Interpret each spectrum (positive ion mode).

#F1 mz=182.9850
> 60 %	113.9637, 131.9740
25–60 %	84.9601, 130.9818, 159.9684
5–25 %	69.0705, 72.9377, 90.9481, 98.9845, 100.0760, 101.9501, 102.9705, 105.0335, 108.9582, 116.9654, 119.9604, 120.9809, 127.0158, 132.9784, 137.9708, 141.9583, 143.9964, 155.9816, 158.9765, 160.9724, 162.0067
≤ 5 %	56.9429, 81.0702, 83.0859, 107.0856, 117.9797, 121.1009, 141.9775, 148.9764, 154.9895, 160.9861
Reads as inorganic or metal-containing ion. (p = 0.80). tR 202 s.

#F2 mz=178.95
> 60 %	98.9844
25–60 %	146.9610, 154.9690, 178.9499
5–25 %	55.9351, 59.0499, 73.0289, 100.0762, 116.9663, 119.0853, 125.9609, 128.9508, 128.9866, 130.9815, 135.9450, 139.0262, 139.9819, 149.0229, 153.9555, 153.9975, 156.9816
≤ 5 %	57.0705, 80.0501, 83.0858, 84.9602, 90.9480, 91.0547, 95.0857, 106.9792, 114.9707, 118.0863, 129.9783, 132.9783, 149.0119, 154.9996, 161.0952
Reads as inorganic or metal-containing ion. (p = 0.80). tR 203 s.

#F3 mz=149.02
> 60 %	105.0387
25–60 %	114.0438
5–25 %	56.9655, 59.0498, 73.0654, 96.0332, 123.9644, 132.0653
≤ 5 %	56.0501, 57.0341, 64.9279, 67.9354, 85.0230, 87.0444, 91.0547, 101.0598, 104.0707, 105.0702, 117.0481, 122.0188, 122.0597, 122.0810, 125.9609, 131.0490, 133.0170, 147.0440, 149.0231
Unknown. tR 204 s.

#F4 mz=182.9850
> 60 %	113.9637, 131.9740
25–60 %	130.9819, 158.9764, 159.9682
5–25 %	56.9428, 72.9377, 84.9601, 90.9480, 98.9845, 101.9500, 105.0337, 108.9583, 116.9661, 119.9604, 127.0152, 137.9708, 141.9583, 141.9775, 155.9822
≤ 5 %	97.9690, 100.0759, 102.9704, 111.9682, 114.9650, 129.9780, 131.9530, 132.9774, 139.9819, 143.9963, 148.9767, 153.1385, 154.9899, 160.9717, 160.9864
Reads as inorganic or metal-containing ion. (p = 0.80). tR 205 s.

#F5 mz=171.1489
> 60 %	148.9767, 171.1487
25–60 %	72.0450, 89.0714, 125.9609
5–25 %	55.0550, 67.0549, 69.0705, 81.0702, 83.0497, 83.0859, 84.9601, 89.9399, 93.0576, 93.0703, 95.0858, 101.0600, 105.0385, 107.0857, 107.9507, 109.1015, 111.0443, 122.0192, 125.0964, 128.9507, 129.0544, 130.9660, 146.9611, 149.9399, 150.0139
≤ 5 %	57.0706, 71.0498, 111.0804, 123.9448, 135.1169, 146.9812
Small ions: 125.0964 C8H13O+, 109.1015 C8H13+, 95.0858 C7H11+, 89.0714 C3H9N2O+, 83.0859 C6H11+, 83.0497 C5H7O+, 81.0702 C6H9+, 72.0450 C3H6NO+, 69.0705 C5H9+, 67.0549 C5H7+, 55.0550 C4H7+. tR 205 s.

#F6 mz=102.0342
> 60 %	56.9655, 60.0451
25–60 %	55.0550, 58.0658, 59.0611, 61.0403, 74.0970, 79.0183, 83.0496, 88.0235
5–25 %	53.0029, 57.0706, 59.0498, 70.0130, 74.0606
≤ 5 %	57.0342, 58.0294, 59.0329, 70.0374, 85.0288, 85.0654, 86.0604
No confident match or formula. tR 206 s.

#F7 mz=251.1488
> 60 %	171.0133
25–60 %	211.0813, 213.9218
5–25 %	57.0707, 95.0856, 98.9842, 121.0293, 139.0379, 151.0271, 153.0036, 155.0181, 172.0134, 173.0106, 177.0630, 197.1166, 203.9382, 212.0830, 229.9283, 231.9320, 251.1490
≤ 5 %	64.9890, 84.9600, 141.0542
Small ions: 57.0707 C4H9+. tR 206 s.

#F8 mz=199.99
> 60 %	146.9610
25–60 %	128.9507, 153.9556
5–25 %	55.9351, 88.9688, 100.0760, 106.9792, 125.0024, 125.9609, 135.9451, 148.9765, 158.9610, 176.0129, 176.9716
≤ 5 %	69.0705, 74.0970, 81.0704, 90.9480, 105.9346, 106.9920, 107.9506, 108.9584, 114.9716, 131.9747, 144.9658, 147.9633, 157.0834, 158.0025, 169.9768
Reads as inorganic or metal-containing ion. (p = 0.80). tR 207 s.

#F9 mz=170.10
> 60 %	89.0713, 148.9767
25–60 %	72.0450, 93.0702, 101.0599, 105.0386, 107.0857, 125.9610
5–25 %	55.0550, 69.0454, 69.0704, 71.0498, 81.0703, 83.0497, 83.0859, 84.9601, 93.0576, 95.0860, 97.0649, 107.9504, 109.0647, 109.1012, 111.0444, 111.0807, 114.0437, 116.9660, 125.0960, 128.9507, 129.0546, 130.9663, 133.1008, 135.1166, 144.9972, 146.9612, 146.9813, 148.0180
Small ions: 109.1012 C8H13+, 107.0857 C8H11+, 95.0860 C7H11+, 93.0702 C7H9+, 89.0713 C3H9N2O+, 83.0859 C6H11+, 81.0703 C6H9+, 69.0704 C5H9+, 55.0550 C4H7+. tR 208 s.

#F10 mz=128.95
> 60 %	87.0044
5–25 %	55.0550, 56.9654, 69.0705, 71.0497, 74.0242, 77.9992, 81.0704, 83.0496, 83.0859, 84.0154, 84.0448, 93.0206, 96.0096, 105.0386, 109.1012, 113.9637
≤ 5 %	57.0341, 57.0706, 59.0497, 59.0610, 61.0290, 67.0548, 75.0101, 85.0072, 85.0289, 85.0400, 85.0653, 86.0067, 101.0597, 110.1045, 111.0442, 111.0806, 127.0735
Unknown. tR 209 s.

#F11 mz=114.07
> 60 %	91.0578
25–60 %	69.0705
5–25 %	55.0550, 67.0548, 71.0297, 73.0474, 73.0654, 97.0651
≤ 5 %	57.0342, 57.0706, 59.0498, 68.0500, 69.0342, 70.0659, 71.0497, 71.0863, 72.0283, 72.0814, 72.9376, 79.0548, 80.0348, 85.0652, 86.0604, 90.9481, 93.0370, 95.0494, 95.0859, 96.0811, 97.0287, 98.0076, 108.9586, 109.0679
Small ions: 73.0654 C4H9O+, 69.0705 C5H9+, 67.0548 C5H7+, 55.0550 C4H7+. tR 209 s.

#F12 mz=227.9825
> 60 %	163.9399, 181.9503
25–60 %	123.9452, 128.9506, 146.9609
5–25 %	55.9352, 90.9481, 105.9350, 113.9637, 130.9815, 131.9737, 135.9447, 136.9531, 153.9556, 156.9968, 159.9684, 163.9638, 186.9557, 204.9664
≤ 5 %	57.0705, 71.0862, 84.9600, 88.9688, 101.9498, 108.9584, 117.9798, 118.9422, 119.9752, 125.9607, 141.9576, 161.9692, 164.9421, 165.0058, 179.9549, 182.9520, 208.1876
Reads as inorganic or metal-containing ion. (p = 0.80). tR 210 s.

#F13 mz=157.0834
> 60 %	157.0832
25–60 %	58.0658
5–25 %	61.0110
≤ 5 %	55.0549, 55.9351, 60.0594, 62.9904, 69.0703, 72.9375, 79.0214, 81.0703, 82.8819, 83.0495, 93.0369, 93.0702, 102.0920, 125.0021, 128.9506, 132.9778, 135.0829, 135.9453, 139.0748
Small ions: 83.0495 C5H7O+. tR 210 s.

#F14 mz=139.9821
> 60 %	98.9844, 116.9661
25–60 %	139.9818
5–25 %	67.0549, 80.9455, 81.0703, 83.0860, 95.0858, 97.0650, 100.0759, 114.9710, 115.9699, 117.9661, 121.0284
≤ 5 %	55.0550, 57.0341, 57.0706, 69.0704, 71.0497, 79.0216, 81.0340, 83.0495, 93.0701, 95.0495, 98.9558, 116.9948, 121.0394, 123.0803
No annotation. tR 210 s.

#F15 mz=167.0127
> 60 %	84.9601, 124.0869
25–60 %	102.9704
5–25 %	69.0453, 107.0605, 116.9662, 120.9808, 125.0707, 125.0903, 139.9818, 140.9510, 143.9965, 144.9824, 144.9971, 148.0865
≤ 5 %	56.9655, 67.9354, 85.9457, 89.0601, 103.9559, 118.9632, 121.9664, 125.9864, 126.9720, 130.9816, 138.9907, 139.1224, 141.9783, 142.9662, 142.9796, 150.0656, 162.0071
Reads as inorganic or metal-containing ion. (p = 0.80). tR 211 s.

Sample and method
Sample origin: Streptomyces griseoflavus
MS platform: Q Exactive
Preparation in this study: LC-purified hormaomycin analysed on a Q Exactive mass spectrometer.
Study design: LC-MS analysis of a liquid chromatography purified hormaomycin sample from Streptomyces griseoflavus W384. The single run serves as a reference for the natural product hormaomycin.
Sample: material: hormaomycin (LC purified); strain: W384; run type: standard; method: Q Exactive
Data set: hormaomycin (Streptomyces griseoflavus W384)
